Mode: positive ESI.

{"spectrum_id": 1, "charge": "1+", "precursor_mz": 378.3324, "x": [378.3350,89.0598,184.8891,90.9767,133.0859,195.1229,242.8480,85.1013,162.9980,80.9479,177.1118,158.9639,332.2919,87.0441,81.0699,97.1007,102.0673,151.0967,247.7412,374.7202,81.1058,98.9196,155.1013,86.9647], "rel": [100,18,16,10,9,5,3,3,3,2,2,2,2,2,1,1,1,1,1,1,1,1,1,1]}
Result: Likely formula C22H45NO2 ([M+Na]+, ion C22H45NNaO2+). Another ion of the same compound would help confirm this. Retention time: 562 s.
Peaks:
- 81.0699 = C6H9+
- 85.1013 = C6H13+
- 87.0441 = C4H7O2+
- 97.1007 = C7H13+
- 332.2919 = C20H39NNaO+ loss of C2H6O
- 378.3350 = precursor

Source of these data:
Mass spectrometer: Q Exactive
Run type: blank
Dataset: ONR RatStudy
